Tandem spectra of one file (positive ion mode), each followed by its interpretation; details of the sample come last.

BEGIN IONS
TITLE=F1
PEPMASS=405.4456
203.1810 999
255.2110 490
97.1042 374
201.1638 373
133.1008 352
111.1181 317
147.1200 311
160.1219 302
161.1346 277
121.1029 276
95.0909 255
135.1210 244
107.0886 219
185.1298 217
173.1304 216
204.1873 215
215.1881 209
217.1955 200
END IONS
Low-mass fragments fit 133.1008 C10H13+, 111.1181 C8H15+. RT 596 s.

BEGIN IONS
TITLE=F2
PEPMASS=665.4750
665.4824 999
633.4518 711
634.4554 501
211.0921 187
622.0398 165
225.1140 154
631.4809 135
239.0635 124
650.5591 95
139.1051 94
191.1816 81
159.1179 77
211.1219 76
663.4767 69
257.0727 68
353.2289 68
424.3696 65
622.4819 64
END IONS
Mass differences fit CH4O to 633.4518. Low-mass fragments fit 159.1179 C12H15+. RT 596 s.

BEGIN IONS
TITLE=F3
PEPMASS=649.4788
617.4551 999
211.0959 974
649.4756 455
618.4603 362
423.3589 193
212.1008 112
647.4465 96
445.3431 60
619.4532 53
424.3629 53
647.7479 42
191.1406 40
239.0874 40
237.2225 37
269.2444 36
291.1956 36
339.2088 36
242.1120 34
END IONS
Likely formula C40H66O5 ([M+Na]+, ion C40H66NaO5+). Likely class: Prenol lipids. RT 597 s.
Annotated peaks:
  191.1406 C11H20NaO+
  423.3589 C28H48NaO+
  445.3431 C30H46NaO+
  617.4551 C39H62NaO4+
  649.4756 C40H66NaO5+ (precursor)

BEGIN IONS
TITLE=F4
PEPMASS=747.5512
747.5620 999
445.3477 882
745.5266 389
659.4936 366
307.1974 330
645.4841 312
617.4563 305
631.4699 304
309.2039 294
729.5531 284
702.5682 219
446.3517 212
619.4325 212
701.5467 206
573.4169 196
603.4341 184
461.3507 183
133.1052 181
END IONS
Mass differences fit CH2O2 to 701.5467. RT 601 s.

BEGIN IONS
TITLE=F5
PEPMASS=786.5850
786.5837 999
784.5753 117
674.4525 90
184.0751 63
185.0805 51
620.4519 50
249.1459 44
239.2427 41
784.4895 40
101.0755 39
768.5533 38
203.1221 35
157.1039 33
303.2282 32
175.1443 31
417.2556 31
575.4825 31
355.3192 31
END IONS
No annotation. RT 601 s.

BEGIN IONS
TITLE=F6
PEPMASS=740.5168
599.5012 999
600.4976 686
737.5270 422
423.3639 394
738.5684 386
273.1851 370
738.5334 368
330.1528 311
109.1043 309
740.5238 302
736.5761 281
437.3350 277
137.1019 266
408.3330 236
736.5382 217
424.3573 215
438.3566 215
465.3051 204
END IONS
Ion formula probably C41H75NO8P+. This scan alone may not settle the call. RT 608 s.

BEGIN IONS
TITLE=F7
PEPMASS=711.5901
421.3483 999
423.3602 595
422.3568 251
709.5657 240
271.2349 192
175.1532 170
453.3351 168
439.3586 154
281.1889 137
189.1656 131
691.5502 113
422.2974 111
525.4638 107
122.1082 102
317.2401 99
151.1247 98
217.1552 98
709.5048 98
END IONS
Ion formula probably C46H79O5+. RT 608 s.
Annotated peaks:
  281.1889 C20H25O+
  421.3483 C30H45O+
  422.3568 C30H46O+•
  423.3602 C30H47O+
  439.3586 C30H47O2+
  453.3351 C30H45O3+
  525.4638 C36H61O2+
Structure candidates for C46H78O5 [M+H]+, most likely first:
  14% CCCCC=CCCCCCCCCCC(=O)OCCCC1C(=C(C)C=O)CCC(C)(O)C1(C)CCC=C(C)C(O)CC=C(C)CCC=C(C)C
  86% something else

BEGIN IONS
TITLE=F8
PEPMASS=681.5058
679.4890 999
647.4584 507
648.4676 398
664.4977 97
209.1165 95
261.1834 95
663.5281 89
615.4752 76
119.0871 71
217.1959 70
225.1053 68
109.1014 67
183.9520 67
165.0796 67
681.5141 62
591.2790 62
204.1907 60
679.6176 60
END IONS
Low-mass fragments fit 109.1014 C8H13+. RT 608 s.

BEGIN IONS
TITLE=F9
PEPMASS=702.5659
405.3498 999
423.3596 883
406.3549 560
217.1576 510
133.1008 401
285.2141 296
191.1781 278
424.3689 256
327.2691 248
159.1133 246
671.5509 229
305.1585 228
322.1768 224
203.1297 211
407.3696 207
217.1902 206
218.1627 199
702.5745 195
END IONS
Ion formula probably C43H76NO6+. This scan alone may not settle the call. RT 610 s.
Annotated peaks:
  133.1008 C10H13+
  191.1781 C14H23+
  203.1297 C13H17NO+•
  217.1576 C15H21O+
  322.1768 C18H26O5+•
  327.2691 C23H35O+
  406.3549 C22H48NO5+
  407.3696 C30H47+
  423.3596 C30H47O+
  424.3689 C30H48O+•
  671.5509 C42H73NO5+•
  702.5745 C43H76NO6+ (precursor)

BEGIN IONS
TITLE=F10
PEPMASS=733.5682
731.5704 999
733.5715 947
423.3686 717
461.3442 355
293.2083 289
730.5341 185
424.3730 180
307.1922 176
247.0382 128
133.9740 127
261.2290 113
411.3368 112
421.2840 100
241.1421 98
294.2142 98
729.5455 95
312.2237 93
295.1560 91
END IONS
Ion formula probably C46H78NaO5+. This ion alone may not settle the call. Some main peaks are unassigned, so the spectrum may be mixed. RT 612 s.

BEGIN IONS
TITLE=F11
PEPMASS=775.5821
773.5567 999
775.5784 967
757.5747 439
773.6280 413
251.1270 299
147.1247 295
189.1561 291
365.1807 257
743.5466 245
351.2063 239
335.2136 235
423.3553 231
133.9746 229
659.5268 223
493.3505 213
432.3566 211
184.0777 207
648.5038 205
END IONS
Mass differences fit H2O to 757.5747. Low-mass fragments fit 147.1247 C5H15N4O+. RT 616 s.

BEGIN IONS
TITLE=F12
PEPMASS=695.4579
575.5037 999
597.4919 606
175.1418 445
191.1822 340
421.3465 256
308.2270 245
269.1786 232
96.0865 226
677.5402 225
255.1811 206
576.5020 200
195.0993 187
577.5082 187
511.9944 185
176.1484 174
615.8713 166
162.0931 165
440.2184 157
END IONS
Unassigned. RT 624 s.

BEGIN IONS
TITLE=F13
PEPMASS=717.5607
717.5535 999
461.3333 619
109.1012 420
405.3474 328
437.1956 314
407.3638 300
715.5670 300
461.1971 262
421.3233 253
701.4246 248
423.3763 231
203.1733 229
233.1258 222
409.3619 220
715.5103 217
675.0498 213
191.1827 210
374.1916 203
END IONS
Low-mass fragments fit 109.1012 C8H13+. RT 626 s.

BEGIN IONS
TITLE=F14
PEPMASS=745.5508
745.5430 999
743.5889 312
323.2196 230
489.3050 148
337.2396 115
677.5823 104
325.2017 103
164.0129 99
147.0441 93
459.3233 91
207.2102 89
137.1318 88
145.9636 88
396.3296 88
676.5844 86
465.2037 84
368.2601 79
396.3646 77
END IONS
No confident match or formula. RT 644 s.

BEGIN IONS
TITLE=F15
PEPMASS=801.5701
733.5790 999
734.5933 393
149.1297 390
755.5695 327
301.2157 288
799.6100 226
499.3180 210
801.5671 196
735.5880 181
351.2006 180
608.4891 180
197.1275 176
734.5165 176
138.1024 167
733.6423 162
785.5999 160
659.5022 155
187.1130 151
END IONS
Mass differences fit CH2O2 to 755.5695. RT 644 s.

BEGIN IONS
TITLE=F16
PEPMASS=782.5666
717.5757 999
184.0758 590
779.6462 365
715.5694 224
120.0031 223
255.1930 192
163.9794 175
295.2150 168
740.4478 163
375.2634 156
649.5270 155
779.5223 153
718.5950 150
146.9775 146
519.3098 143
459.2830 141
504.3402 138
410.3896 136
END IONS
Ion formula probably C44H81NO8P+. RT 672 s.

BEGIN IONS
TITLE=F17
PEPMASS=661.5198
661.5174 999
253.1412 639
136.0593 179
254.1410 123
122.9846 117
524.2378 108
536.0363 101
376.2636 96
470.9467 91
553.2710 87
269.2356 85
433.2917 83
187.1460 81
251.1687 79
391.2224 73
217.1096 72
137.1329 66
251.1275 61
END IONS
Low-mass fragments fit 137.1329 C10H17+. RT 678 s.

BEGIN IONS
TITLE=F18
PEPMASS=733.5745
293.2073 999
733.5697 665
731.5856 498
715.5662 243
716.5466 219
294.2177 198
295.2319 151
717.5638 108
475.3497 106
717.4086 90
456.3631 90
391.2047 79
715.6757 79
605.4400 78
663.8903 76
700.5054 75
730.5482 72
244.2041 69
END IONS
Mass differences fit NH3 to 716.5466, H2O to 715.5662. RT 678 s.

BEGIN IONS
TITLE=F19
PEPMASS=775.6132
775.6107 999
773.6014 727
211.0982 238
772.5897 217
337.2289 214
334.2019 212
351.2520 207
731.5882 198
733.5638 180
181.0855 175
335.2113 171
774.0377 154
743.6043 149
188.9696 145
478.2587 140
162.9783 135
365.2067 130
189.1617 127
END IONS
Mass differences fit C3H6 to 733.5638. RT 680 s.

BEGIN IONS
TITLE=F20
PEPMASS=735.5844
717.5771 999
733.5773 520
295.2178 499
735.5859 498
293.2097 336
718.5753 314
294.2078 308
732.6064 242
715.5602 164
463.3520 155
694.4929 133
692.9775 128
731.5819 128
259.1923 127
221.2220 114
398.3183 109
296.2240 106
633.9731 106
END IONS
Mass differences fit H2O to 717.5771. Candidate ion formulas, none certain: C43H79N2O7+, score 0.34. RT 689 s.

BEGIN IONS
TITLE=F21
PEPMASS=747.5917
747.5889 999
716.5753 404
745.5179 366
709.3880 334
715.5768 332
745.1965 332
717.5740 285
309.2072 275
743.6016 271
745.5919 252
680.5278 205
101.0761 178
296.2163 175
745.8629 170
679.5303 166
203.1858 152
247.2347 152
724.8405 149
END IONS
Mass differences fit C5H8 to 679.5303. RT 703 s.

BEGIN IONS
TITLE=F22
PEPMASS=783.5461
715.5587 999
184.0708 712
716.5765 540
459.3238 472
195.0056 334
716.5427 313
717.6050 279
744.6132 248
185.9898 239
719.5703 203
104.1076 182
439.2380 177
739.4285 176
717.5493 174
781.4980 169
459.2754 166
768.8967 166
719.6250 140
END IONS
Low-mass fragments fit 104.1076 C5H14NO+. RT 724 s.

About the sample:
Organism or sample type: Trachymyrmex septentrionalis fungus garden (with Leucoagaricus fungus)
MS platform: maXis
Latitude and longitude as deposited: 34.68 N, 78.60 W
Extract: dichloromethane-methanol 2:1
Setting: North Carolina (colony collection site)
Health: healthy
Method: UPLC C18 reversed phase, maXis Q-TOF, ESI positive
Material: fungus garden
Project: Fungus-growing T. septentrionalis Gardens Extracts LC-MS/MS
Tags: Trachymyrmex septentrionalis
Accession: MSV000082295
